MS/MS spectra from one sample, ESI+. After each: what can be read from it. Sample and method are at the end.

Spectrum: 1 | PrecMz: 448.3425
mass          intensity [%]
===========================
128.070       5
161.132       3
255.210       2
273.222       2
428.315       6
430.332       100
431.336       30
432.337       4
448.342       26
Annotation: Composition C27H46NO4+; not identified further. Retention 3.4 min.

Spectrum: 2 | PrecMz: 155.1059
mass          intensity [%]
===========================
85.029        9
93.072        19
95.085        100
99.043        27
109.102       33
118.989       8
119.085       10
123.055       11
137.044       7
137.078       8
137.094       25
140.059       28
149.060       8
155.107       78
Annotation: Losses from the precursor: H2O to 137.094, C4H8 to 99.043, C2H4O2 to 95.085. Low-mass fragments fit 95.085 C7H11+, 85.029 C4H5O2+. Formula: undetermined. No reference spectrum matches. Retention 3.4 min.

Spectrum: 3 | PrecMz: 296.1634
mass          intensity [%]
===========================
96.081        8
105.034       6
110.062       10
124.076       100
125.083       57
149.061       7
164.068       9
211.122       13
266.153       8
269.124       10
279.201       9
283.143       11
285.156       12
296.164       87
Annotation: Ion formula probably C19H22NO2+. A better scan would help confirm this. Confidence 0.70. Retention 3.4 min.

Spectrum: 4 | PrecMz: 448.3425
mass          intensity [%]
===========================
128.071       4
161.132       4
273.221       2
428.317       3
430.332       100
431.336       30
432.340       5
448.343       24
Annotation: Losses from the precursor: H2O to 430.332. Assigned ions: 161.132 C12H17+, 128.071 C6H10NO2+. Composition C27H46NO4+; not identified further. Retention 3.4 min.

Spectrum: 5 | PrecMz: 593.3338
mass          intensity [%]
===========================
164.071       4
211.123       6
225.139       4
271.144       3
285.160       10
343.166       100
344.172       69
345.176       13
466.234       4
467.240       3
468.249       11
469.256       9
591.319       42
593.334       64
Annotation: Likely formula C33H44N4O6 ([M+H]+, ion C33H45N4O6+). Class: Tetrapyrroles and derivatives. Confidence 0.86. Retention 3.5 min.
Structure candidates for C33H44N4O6 [M+H]+, most likely first: CCC1=C(C)C(=O)NC1CC1=NC(=Cc2[nH]c(CC3NC(=O)C(CC)C3C)c(C)c2CCC(=O)O)C(CCC(=O)O)=C1C (in silico) 0.12 | CCC=C(C)C(Cc1[nH]c(C=C2N=C(CC3NC(=O)C(C)=C3CC)C(C)=C2CCC(=O)O)c(CCC(=O)O)c1C)NC=O 0.04 | none of these 0.84

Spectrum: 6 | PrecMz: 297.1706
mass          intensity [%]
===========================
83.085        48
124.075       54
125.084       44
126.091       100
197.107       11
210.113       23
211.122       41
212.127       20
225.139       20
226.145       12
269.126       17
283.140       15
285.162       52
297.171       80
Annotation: Low-mass fragments fit 124.075 C7H10NO+, 83.085 C6H11+. Formula: undetermined. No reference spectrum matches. Retention 3.5 min.

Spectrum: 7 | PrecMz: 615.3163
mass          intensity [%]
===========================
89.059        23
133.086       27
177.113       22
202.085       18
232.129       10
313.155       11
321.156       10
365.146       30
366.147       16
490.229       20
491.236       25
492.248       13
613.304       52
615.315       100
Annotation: Likely formula C33H44N4O6 ([M+Na]+, ion C33H44N4NaO6+). A better scan would help confirm this. Confidence 0.72. Retention 3.5 min.
Structure candidates for C33H44N4O6 [M+Na]+, most likely first: Urobilinogen, CCC1=C(C)C(Cc2[nH]c(Cc3[nH]c(CC4NC(=O)C(C)=C4CC)c(C)c3CCC(=O)O)c(CCC(=O)O)c2C)NC1=O 0.34 | none of these 0.66

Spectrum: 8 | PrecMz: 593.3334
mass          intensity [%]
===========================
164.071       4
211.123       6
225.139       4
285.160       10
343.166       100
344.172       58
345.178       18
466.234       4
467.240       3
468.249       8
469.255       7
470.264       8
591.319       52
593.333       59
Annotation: Fragments: 470.264 C26H36N3O5+, 211.123 C14H15N2+. Likely formula C33H44N4O6 ([M+H]+, ion C33H45N4O6+). Retention 3.5 min.

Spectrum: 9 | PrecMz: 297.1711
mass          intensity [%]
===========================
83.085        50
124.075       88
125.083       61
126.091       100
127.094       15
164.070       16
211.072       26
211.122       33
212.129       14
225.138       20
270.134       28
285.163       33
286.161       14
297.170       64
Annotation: Low-mass fragments fit 126.091 C7H12NO+, 124.075 C7H10NO+, 83.085 C6H11+. Candidate ion formulas, none certain: C17H21N4O+ (49% of fragment height). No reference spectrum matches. Retention 3.5 min.

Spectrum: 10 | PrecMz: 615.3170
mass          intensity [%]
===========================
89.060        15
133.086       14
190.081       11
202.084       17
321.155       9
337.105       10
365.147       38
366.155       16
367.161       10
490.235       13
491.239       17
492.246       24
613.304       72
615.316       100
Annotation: Main product ions: 492.246 C26H35N3NaO5+, 491.239 C28H36NaO6+, 365.147 C19H22N2NaO4+, 337.105 C19H14N4NaO+, 321.155 C15H21N4O4+, 202.084 C10H13NNaO2+. Composition C33H44N4NaO6+; not identified further. Class: Tetrapyrroles and derivatives. Confidence 0.96. Retention 3.5 min.

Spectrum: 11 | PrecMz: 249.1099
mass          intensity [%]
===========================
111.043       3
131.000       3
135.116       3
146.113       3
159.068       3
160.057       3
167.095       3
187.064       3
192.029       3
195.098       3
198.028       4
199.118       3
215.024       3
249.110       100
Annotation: Ion formula probably C12H18NaO4+. A better scan would help confirm this. Retention 3.5 min.

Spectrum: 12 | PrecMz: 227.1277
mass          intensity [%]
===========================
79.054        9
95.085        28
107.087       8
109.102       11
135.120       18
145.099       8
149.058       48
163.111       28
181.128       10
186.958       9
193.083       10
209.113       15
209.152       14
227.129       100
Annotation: Losses from the precursor: CH2O2 + H2O to 163.111, C5H8O4 to 95.085. Low-mass fragments fit 163.111 C11H15O+, 95.085 C7H11+, 79.054 C6H7+. Formula: undetermined. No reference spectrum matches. Retention 3.5 min.

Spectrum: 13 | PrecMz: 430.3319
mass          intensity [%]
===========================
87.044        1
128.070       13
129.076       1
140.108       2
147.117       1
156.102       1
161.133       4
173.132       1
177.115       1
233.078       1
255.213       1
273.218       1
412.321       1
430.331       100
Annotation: Fragments: 147.117 C11H15+, 128.070 C6H10NO2+. Likely formula C27H43NO3 ([M+H]+, ion C27H44NO3+). Confidence 0.85. Retention 3.5 min.

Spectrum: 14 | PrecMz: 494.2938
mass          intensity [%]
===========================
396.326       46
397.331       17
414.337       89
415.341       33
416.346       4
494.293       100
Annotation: Likely formula C27H43NO5S ([M+H]+, ion C27H44NO5S+). Retention 3.6 min.

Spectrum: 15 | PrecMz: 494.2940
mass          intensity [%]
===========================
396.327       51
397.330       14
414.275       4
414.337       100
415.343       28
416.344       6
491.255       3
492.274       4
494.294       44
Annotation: Composition C27H44NO5S+; not identified further. Retention 3.6 min.

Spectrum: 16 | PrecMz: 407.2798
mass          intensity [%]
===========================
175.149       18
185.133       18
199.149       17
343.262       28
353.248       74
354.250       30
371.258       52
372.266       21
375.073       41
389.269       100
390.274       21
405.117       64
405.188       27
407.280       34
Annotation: Losses from the precursor: 2 H2O to 371.258, 3 H2O to 353.248, CH2O2 + H2O to 343.262. Fragments: 371.258 C24H35O3+, 343.262 C23H35O2+. Composition C24H39O5+; not identified further. Retention 3.6 min.

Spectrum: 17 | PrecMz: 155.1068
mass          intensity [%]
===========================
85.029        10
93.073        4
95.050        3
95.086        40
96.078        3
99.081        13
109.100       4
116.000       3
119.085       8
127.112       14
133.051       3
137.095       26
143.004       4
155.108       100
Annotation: Losses from the precursor: H2O to 137.095, CO to 127.112, 2 H2O to 119.085, C2H4O2 to 95.086. Low-mass fragments fit 127.112 C8H15O+, 85.029 C4H5O2+. Formula: undetermined. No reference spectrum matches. Retention 3.6 min.

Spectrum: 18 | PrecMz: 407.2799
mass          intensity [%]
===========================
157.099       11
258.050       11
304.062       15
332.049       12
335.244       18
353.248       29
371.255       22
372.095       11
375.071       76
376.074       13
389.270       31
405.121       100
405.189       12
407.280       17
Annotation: Losses from the precursor: 3 H2O to 353.248. Composition C24H39O5+; not identified further. A better scan would help confirm this. Much of the strong signal is not assigned to this ion. Retention 3.6 min.

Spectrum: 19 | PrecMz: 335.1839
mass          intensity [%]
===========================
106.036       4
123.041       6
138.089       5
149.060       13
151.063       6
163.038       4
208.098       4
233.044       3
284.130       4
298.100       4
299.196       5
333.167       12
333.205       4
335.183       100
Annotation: Formula: undetermined. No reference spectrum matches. Retention 3.6 min.

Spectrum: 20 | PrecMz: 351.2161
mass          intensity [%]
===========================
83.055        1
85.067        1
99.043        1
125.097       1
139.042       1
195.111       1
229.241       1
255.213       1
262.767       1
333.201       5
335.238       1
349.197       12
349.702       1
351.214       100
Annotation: Ion formula probably C20H31O5+. Retention 3.6 min.

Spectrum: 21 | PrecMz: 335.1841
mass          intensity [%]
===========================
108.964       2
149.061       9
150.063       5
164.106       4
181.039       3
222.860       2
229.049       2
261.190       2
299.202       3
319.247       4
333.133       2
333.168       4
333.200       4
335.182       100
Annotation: Low-mass fragments fit 164.106 C10H14NO+. Formula: undetermined. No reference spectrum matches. Retention 3.7 min.

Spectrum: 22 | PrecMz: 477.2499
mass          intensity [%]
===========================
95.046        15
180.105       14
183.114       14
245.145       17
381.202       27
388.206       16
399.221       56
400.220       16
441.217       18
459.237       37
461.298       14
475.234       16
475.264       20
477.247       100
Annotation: Losses from the precursor: H2O to 459.237. Ion formula probably C26H37O8+. A better scan would help confirm this. Retention 3.7 min.

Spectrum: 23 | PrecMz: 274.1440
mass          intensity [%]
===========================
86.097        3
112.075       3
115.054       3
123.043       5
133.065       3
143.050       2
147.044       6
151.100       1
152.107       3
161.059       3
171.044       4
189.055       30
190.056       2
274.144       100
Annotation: Composition C16H20NO3+; not identified further. A better scan would help confirm this. Retention 3.7 min.

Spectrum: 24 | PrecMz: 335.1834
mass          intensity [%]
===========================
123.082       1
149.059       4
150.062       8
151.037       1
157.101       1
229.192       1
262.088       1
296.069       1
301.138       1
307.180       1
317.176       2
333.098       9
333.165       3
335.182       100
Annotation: Ion formula probably C17H28NaO5+. This ion alone may not settle the call. Retention 3.7 min.

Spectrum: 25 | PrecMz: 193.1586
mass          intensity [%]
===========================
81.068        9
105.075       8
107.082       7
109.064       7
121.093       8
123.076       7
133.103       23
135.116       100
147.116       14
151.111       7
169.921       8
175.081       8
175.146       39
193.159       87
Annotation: Losses from the precursor: C2H6O to 147.116. Likely formula C13H20O ([M+H]+, ion C13H21O+). A better scan would help confirm this. Confidence 0.74. Retention 3.7 min.
Structure candidates for C13H20O [M+H]+, most likely first: Ionone, CC(=O)C=CC1C(C)=CCCC1(C)C 0.09 | 1-(3-methyl-6-prop-1-en-2-ylcyclohex-2-en-1-yl)propan-2-one, C=C(C)C1CCC(C)=CC1CC(C)=O 0.05 | pseudoionone, CC(=O)C=CC=C(C)CCC=C(C)C 0.03 | none of these 0.83

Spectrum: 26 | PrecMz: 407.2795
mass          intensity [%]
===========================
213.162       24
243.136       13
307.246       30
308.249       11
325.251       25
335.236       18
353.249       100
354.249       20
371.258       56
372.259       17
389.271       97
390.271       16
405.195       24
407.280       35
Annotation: Losses from the precursor: 2 H2O to 371.258. Composition C24H39O5+; not identified further. A better scan would help confirm this. Retention 3.8 min.

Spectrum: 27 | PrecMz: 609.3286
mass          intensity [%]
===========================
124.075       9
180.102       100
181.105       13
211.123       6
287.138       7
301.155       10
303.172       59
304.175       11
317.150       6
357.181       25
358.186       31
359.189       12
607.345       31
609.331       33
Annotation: Peaks explained: 287.138 C16H19N2O3+, 211.123 C14H15N2+, 180.102 C10H14NO2+, 124.075 C7H10NO+. Likely formula C33H44N4O7 ([M+H]+, ion C33H45N4O7+). Class: Tetrapyrroles and derivatives. Confidence 0.79. Retention 3.8 min.
Structure candidates for C33H44N4O7 [M+H]+, most likely first: CCC1=C(C)C(Cc2[nH]c(Cc3[nH]c(CC4NC(=O)C(C)=C4CCO)c(C)c3CCC(=O)O)c(CCC(=O)O)c2C)NC1=O 0.30 | CC=C1C(=O)NC(Cc2[nH]c(Cc3[nH]c(=CC4NC(=O)C(C)C4CC)c(=CO)c3CCC(=O)O)c(CCC(=O)O)c2C)C1C 0.04 | CCC1C(=O)NC(Cc2[nH]c(Cc3[nH]c(C=C4NC(=O)C(C)C4CC)c(C)c3CCC(=O)O)c(CCC(=O)O)c2C)C1=CO 0.04 | none of these 0.62

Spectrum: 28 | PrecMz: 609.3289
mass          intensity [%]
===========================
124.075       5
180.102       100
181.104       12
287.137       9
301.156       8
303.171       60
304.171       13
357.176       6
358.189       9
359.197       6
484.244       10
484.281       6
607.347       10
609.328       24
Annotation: Fragment formulas: 358.189 C23H24N3O+, 357.176 C15H25N4O6+, 180.102 C10H14NO2+, 124.075 C7H10NO+. Likely formula C33H44N4O7 ([M+H]+, ion C33H45N4O7+). Class: Tetrapyrroles and derivatives. Confidence 0.83. Retention 3.8 min.
Structure candidates for C33H44N4O7 [M+H]+, most likely first: CCC1=C(C)C(Cc2[nH]c(Cc3[nH]c(CC4NC(=O)C(C)=C4CCO)c(C)c3CCC(=O)O)c(CCC(=O)O)c2C)NC1=O 0.30 | CC=C1C(=O)NC(Cc2[nH]c(Cc3[nH]c(=CC4NC(=O)C(C)C4CC)c(=CO)c3CCC(=O)O)c(CCC(=O)O)c2C)C1C 0.04 | CCC1C(=O)NC(Cc2[nH]c(Cc3[nH]c(C=C4NC(=O)C(C)C4CC)c(C)c3CCC(=O)O)c(CCC(=O)O)c2C)C1=CO 0.04 | none of these 0.62

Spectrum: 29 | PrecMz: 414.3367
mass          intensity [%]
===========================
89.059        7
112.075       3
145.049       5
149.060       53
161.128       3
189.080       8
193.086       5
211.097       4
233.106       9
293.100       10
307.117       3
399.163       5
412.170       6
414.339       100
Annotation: Low-mass fragments fit 161.128 C7H17N2O2+, 112.075 C6H10NO+. Formula: undetermined. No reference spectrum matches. Retention 3.8 min.

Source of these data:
Species: Homo sapiens
Instrument: maXis
Material: feces
Dataset: Danone fermentation study
Repository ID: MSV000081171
